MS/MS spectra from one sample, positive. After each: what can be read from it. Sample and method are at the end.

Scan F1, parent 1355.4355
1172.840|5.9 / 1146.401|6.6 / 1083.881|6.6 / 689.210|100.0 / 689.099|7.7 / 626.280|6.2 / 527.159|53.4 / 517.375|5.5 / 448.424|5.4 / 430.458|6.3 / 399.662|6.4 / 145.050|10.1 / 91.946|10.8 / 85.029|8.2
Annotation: Low-mass fragments fit 145.050 C6H9O4+, 85.029 C4H5O2+. Formula: undetermined. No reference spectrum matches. RT 0.6 min.

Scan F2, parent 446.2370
393.191|49.7 C21H29O7+ / 273.060|12.5 C11H13O8+ / 249.148|96.5 C15H21O3+ / 231.138|16.1 C15H19O2+ / 213.128|13.2 C15H17O+ / 201.128|19.4 C14H17O+ / 177.040|13.3 C6H9O6+ / 145.050|27.3 C6H9O4+ / 133.050|10.4 C5H9O4+ / 127.039|18.9 C6H7O3+ / 115.039|23.7 C5H7O3+ / 97.029|100.0 C5H5O2+ / 87.045|10.7 C4H7O2+ / 85.029|47.9 C4H5O2+
Annotation: Best ion formula, uncertain: C21H36NO9+. RT 2.9 min.

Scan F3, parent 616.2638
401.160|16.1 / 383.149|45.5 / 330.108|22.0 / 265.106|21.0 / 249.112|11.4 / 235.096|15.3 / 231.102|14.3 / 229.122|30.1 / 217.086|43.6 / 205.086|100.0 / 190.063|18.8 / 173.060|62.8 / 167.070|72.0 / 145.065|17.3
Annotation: Formula: undetermined. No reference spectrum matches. RT 3.1 min.

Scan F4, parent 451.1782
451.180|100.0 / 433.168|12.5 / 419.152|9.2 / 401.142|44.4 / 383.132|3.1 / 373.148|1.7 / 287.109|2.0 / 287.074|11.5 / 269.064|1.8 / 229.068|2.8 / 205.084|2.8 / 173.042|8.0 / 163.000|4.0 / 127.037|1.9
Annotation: Precursor loses H2O to 433.168, CH4O to 419.152. Ranked ion formulas (unconfirmed): C17H32NaO12+, score 0.85. If right, neutral C17H32O12, [M+Na]+. Under C17H32NaO12+: fragments: 433.168 C17H30NaO11+, 419.152 C16H28NaO11+, 287.074 C10H16NaO8+, 229.068 C8H14NaO6+, 173.042 C5H10NaO5+, 127.037 C4H8NaO3+. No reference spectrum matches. RT 3.2 min.

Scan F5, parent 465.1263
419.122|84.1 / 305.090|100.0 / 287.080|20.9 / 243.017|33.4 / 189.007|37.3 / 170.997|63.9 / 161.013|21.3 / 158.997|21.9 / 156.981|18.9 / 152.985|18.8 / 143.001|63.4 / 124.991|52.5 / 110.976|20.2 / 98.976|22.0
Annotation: Reads as metal adduct ion. RT 3.2 min.

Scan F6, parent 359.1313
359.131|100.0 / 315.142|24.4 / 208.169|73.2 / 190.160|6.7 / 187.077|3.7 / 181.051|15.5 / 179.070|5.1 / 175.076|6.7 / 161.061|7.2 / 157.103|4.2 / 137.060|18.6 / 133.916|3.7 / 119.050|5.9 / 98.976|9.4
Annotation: The ion is C14H24NaO9+. This ion alone may not settle the call. RT 3.4 min.

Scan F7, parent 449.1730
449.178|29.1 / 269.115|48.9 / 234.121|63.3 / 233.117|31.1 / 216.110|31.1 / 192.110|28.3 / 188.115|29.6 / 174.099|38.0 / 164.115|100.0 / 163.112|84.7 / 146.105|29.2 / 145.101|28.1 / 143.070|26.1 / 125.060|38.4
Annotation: Low-mass fragments fit 163.112 C11H15O+, 145.101 C11H13+, 143.070 C7H11O3+, 125.060 C7H9O2+. Formula: undetermined. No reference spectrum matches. RT 3.6 min.

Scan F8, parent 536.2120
409.092|19.2 / 395.076|13.2 / 367.081|14.9 / 235.060|17.7 C12H11O5+ / 221.081|11.1 C12H13O4+ / 221.044|100.0 C11H9O5+ / 209.081|6.8 C11H13O4+ / 207.065|85.0 C11H11O4+ / 193.050|91.7 C10H9O4+ / 177.055|19.4 C10H9O3+ / 175.039|18.0 C10H7O3+ / 165.055|8.9 C9H9O3+ / 161.023|31.7 C9H5O3+ / 147.044|10.0 C9H7O2+
Annotation: Likely formula C26H30O11 ([M+NH4]+, ion C26H34NO11+). RT 4.6 min.

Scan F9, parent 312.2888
294.279|76.9 C19H36NO+ / 264.269|16.5 C18H34N+ / 147.117|12.5 C11H15+ / 133.102|14.2 C10H13+ / 119.086|14.8 C9H11+ / 109.102|14.1 C8H13+ / 105.070|11.3 C8H9+ / 97.102|12.4 C7H13+ / 95.086|31.1 C7H11+ / 93.070|11.1 C7H9+ / 91.055|11.6 C7H7+ / 86.061|100.0 C4H8NO+ / 81.071|20.9 C6H9+ / 79.055|15.7 C6H7+
Annotation: A weak lead: SPB 19:2;O2, C19H37NO2, [M+H]+. RT 4.8 min.

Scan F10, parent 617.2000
573.210|7.2 C31H34NaO9+ / 510.962|8.4 / 409.126|29.0 C21H22NaO7+ / 365.135|45.3 / 364.130|22.7 C20H21NaO5+• / 231.063|100.0 C11H12NaO4+ / 229.048|18.8 C11H10NaO4+ / 212.772|7.5 / 207.064|7.3 C9H12NaO4+ / 205.050|7.6 C11H9O4+ / 203.068|32.7 C10H12NaO3+ / 199.037|28.7 C10H8NaO3+ / 191.071|20.1 C11H11O3+ / 190.063|7.7
Annotation: Likely formula C32H34O11 ([M+Na]+, ion C32H34NaO11+). RT 5.0 min.

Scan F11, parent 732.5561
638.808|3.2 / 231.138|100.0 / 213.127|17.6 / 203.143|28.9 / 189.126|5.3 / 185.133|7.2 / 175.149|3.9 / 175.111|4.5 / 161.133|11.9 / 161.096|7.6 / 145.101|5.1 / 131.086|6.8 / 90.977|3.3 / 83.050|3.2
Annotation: Ranked ion formulas (unconfirmed): C47H74NO5+, score 0.58. Under C47H74NO5+: assigned ions: 231.138 C15H19O2+, 213.127 C15H17O+, 203.143 C14H19O+, 185.133 C14H17+, 175.111 C12H15O+, 161.133 C12H17+, 161.096 C11H13O+, 145.101 C11H13+, 131.086 C10H11+. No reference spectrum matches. RT 10.4 min.

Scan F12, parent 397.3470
379.315|5.3 / 175.111|3.6 / 161.096|7.0 C11H13O+ / 147.081|12.1 C10H11O+ / 135.081|8.1 C9H11O+ / 123.118|4.2 C9H15+ / 121.065|100.0 C8H9O+ / 111.118|6.1 C8H15+ / 109.102|8.3 C8H13+ / 107.968|6.0 / 97.102|5.8 C7H13+ / 95.086|11.3 C7H11+ / 83.086|4.6 C6H11+ / 81.071|6.7 C6H9+
Annotation: Likely formula C28H44O ([M+H]+, ion C28H45O+). RT 12.2 min.
Structure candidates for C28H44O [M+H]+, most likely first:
  CC(C)C(C)CCC(C)C1CCC2C3CCC4=CC(=O)C=CC4(C)C3CCC12C (in silico), p=0.10
  CCC(CCC(C)C1CCC2C1CCC1C2CCC2=CC(=O)C=CC21C)C(C)C, p=0.06
  something else, p=0.84

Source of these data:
Organism: Stachytarpheta cayennensis
Mass spectrometer: Q Exactive
Method: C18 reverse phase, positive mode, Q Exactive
Extract: methanol-water (4:1)
Latitude and longitude as deposited: 21.63 N, 158.05 W
Material: plant
Data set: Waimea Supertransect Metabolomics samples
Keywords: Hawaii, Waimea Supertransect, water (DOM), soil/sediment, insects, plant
